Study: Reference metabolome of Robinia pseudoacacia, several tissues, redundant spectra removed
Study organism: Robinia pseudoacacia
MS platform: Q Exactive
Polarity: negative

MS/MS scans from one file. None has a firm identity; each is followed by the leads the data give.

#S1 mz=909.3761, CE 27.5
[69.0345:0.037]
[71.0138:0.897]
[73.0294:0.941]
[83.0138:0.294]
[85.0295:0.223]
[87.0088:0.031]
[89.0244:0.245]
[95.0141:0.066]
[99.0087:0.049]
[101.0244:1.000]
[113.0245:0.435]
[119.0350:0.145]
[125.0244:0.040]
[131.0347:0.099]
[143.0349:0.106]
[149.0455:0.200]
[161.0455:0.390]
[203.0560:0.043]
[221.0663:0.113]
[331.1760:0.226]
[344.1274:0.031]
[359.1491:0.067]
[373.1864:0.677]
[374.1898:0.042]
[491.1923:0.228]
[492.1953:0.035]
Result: Tentative composition C44H61O20-. Confidence 0.63.
Assigned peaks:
- m/z 491.1923 C25H31O10-
- m/z 373.1864 C18H29O8-
- m/z 331.1760 C16H27O7-
- m/z 221.0663 C8H13O7-
- m/z 203.0560 C8H11O6-
- m/z 161.0455 C6H9O5-
- m/z 149.0455 C5H9O5-
- m/z 143.0349 C6H7O4-
- m/z 131.0347 C5H7O4-
- m/z 125.0244 C6H5O3-
- m/z 119.0350 C4H7O4-
- m/z 113.0245 C5H5O3-
- m/z 101.0244 C4H5O3-
- m/z 99.0087 C4H3O3-
- m/z 95.0141 C5H3O2-
- m/z 89.0244 C3H5O3-
- m/z 85.0295 C4H5O2-
- m/z 83.0138 C4H3O2-
- m/z 73.0294 C3H5O2-
- m/z 71.0138 C3H3O2-

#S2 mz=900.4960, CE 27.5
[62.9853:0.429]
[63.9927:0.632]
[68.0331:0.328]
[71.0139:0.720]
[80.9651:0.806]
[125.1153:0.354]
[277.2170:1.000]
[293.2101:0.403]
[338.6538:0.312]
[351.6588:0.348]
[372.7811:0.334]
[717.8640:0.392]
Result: Tentative composition C45H74NO17-. Some main peaks are unassigned, so the spectrum may be mixed.

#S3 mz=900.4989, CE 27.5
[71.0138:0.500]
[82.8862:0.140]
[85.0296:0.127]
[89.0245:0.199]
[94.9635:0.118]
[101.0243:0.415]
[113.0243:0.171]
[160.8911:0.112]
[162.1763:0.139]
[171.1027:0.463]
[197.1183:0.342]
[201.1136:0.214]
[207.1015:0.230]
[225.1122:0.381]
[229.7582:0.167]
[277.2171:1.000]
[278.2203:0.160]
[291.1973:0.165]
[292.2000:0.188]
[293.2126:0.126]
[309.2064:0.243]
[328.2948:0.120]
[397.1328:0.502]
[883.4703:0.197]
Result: Low-mass fragments fit 171.1027 C9H15O3-, 113.0243 C5H5O3-, 101.0243 C4H5O3-, 89.0245 C3H5O3-, 85.0296 C4H5O2-, 71.0138 C3H3O2-. Commonly read as 113.0243 (hexuronic acid or hexose fragment), 89.0245 (lactate), though other structures fit.

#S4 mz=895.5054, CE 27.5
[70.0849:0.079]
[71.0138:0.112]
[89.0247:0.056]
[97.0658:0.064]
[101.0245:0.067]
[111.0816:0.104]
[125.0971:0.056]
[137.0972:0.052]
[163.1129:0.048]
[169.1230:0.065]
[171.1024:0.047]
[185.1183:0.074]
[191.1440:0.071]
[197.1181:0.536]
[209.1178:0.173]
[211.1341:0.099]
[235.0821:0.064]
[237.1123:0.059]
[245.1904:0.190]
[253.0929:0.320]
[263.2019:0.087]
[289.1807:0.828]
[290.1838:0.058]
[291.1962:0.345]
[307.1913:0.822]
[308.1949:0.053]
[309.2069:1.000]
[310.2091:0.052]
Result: Low-mass fragments fit 137.0972 C9H13O-, 125.0971 C8H13O-, 111.0816 C7H11O-, 101.0245 C4H5O3-, 97.0658 C6H9O-, 89.0247 C3H5O3-, 71.0138 C3H3O2-.

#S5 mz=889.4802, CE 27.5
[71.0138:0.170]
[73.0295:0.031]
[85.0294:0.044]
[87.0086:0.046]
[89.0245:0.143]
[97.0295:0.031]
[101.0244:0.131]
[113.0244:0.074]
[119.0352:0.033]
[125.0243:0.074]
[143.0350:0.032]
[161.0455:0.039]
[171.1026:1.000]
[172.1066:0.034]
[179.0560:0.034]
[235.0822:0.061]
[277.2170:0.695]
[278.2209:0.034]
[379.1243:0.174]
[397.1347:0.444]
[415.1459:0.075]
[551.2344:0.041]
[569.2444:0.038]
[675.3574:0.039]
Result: Tentative composition C44H73O18-. Confidence 0.64.
Assigned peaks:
- m/z 551.2344 C24H39O14-
- m/z 415.1459 C15H27O13-
- m/z 397.1347 C15H25O12-
- m/z 379.1243 C15H23O11-
- m/z 277.2170 C18H29O2-
- m/z 235.0822 C9H15O7-
- m/z 171.1026 C9H15O3-
- m/z 125.0243 C6H5O3-
- m/z 113.0244 C5H5O3-
- m/z 101.0244 C4H5O3-
- m/z 89.0245 C3H5O3-
- m/z 87.0086 C3H3O3-
- m/z 85.0294 C4H5O2-
- m/z 71.0138 C3H3O2-

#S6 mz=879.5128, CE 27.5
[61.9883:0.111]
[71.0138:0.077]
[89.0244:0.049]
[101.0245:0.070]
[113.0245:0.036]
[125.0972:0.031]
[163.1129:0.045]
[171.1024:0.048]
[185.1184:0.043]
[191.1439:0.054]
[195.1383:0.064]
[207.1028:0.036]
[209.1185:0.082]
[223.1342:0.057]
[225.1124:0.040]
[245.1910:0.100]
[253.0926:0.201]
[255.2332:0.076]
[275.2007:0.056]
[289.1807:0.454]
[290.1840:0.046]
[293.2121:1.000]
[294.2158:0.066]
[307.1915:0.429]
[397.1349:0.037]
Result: Low-mass fragments fit 101.0245 C4H5O3-, 71.0138 C3H3O2-.

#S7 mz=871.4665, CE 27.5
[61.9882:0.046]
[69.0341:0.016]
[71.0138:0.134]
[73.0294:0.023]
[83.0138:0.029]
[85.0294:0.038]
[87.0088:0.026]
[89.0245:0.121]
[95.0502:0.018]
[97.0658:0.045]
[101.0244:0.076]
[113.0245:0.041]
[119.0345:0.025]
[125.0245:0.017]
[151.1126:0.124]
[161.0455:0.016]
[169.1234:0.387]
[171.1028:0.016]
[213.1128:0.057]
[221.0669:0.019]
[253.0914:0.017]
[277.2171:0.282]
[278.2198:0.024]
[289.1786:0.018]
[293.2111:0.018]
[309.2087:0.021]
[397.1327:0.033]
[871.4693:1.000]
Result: Low-mass fragments fit 169.1234 C10H17O2-, 113.0245 C5H5O3-, 101.0244 C4H5O3-, 97.0658 C6H9O-, 89.0245 C3H5O3-, 87.0088 C3H3O3-, 85.0294 C4H5O2-, 83.0138 C4H3O2-, 73.0294 C3H5O2-, 71.0138 C3H3O2-. Commonly read as 89.0245 (lactate), though other structures fit.

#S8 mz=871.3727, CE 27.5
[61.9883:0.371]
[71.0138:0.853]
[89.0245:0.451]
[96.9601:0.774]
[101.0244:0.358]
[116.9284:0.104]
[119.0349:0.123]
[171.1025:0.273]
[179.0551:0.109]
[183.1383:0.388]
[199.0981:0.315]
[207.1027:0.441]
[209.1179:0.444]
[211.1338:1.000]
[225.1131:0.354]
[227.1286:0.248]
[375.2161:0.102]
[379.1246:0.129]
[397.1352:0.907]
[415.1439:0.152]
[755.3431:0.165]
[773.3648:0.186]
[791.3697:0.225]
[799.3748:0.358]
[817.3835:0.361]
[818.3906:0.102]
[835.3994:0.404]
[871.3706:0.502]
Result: Neutral losses: HCl to 835.3994. Low-mass fragments fit 101.0244 C4H5O3-, 89.0245 C3H5O3-, 71.0138 C3H3O2-. Commonly read as 89.0245 (lactate), though other structures fit.

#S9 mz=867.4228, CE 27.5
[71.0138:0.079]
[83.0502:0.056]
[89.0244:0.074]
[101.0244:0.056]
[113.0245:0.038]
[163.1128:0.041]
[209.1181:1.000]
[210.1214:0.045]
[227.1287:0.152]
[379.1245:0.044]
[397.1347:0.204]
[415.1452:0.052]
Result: Low-mass fragments fit 101.0244 C4H5O3-, 89.0244 C3H5O3-, 83.0502 C5H7O-, 71.0138 C3H3O2-.

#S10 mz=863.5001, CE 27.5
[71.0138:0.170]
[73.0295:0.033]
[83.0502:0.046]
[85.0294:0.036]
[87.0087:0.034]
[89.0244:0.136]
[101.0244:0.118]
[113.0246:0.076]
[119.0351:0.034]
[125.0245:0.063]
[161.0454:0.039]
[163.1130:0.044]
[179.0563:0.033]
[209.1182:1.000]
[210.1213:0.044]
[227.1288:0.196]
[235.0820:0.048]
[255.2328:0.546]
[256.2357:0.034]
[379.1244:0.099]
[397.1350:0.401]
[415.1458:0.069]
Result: Tentative composition C43H75O17-. Confidence 0.62.
Assigned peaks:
- m/z 415.1458 C15H27O13-
- m/z 397.1350 C15H25O12-
- m/z 379.1244 C15H23O11-
- m/z 255.2328 C16H31O2-
- m/z 235.0820 C9H15O7-
- m/z 227.1288 C12H19O4-
- m/z 209.1182 C12H17O3-
- m/z 163.1130 C11H15O-
- m/z 125.0245 C6H5O3-
- m/z 113.0246 C5H5O3-
- m/z 101.0244 C4H5O3-
- m/z 89.0244 C3H5O3-
- m/z 83.0502 C5H7O-
- m/z 71.0138 C3H3O2-

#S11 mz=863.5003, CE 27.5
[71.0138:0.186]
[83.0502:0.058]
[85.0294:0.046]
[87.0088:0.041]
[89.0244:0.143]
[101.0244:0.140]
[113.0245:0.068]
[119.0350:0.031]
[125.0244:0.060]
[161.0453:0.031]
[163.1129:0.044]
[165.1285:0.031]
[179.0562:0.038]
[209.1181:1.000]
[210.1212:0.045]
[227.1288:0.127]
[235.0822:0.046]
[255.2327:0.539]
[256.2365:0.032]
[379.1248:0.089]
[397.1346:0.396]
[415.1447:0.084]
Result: Tentative composition C43H75O17-. Confidence 0.62.
Assigned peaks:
- m/z 397.1346 C15H25O12-
- m/z 379.1248 C15H23O11-
- m/z 255.2327 C16H31O2-
- m/z 235.0822 C9H15O7-
- m/z 227.1288 C12H19O4-
- m/z 209.1181 C12H17O3-
- m/z 163.1129 C11H15O-
- m/z 125.0244 C6H5O3-
- m/z 113.0245 C5H5O3-
- m/z 101.0244 C4H5O3-
- m/z 89.0244 C3H5O3-
- m/z 87.0088 C3H3O3-
- m/z 85.0294 C4H5O2-
- m/z 83.0502 C5H7O-
- m/z 71.0138 C3H3O2-

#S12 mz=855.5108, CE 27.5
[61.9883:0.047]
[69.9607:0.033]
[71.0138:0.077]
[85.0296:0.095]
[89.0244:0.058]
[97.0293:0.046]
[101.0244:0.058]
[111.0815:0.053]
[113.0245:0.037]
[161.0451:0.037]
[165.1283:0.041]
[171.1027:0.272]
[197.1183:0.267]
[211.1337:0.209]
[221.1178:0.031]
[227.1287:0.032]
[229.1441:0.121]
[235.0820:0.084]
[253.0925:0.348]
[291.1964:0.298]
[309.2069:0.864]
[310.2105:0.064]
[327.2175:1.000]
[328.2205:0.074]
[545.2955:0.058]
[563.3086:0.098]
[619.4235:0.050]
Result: Low-mass fragments fit 171.1027 C9H15O3-, 111.0815 C7H11O-, 101.0244 C4H5O3-, 89.0244 C3H5O3-, 85.0296 C4H5O2-, 71.0138 C3H3O2-.

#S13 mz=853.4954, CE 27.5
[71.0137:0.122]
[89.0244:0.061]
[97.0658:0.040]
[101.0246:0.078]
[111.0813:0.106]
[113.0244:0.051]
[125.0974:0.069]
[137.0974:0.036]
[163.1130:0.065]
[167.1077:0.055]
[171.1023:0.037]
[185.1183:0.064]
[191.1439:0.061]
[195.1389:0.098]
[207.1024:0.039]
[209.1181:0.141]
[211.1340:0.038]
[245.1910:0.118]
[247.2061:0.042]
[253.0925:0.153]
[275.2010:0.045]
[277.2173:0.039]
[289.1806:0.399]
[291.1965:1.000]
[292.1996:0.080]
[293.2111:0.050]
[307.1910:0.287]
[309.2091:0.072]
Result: Low-mass fragments fit 163.1130 C11H15O-, 125.0974 C8H13O-, 113.0244 C5H5O3-, 111.0813 C7H11O-, 101.0246 C4H5O3-, 89.0244 C3H5O3-, 71.0137 C3H3O2-.

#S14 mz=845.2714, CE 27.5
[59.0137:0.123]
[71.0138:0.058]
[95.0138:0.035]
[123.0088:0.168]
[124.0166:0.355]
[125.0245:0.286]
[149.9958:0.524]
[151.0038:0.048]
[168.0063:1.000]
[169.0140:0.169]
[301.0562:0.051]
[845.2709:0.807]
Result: C37H49O22-; most likely C37H50O22 as [M-H]-. No structure assigned. Confidence 0.83.
Assigned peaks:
- m/z 845.2709 C37H49O22- precursor
- m/z 301.0562 C12H13O9-
- m/z 169.0140 C7H5O5-
- m/z 168.0063 C7H4O5-•
- m/z 125.0245 C6H5O3-
- m/z 124.0166 C6H4O3-•
- m/z 71.0138 C3H3O2-
- m/z 59.0137 C2H3O2-

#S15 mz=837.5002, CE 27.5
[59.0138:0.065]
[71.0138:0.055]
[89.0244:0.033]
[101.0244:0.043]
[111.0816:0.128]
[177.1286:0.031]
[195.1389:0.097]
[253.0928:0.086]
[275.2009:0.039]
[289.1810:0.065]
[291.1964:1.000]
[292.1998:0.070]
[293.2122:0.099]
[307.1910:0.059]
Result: Low-mass fragments fit 111.0816 C7H11O-, 71.0138 C3H3O2-, 59.0138 C2H3O2-.

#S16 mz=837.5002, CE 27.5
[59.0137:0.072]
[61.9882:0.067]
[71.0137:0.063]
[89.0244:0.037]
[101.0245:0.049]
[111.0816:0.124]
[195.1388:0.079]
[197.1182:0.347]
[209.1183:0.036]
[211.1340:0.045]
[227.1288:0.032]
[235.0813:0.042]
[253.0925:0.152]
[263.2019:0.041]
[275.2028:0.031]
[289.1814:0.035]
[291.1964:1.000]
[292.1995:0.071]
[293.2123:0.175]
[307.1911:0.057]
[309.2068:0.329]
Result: Low-mass fragments fit 111.0816 C7H11O-, 71.0137 C3H3O2-, 59.0137 C2H3O2-.

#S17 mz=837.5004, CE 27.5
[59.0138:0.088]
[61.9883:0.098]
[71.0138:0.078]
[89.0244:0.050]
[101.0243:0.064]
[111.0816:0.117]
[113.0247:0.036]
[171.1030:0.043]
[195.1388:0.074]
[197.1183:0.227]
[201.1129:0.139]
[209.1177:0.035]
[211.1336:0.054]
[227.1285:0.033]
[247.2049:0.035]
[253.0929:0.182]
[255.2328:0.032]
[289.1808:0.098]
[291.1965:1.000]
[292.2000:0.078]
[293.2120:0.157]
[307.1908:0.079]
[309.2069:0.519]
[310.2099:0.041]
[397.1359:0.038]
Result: Low-mass fragments fit 111.0816 C7H11O-, 101.0243 C4H5O3-, 71.0138 C3H3O2-, 59.0138 C2H3O2-.

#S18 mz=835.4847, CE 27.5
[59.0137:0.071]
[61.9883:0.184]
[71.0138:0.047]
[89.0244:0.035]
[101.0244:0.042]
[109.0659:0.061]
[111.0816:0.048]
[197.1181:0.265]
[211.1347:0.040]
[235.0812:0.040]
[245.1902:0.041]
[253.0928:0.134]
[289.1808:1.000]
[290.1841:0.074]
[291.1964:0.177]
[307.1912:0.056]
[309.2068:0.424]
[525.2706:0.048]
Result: Low-mass fragments fit 109.0659 C7H9O-, 59.0137 C2H3O2-.

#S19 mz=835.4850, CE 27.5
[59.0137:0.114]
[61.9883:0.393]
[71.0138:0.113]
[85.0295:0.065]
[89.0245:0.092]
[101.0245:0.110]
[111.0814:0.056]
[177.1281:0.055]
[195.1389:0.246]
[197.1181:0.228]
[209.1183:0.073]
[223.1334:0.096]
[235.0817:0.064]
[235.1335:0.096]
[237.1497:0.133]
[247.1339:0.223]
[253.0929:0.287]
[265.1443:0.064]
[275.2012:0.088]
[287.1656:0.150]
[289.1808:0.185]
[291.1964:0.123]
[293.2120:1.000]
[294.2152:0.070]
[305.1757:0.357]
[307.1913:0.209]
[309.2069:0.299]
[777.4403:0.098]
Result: Low-mass fragments fit 111.0814 C7H11O-, 101.0245 C4H5O3-, 89.0245 C3H5O3-, 85.0295 C4H5O2-, 71.0138 C3H3O2-, 59.0137 C2H3O2-.
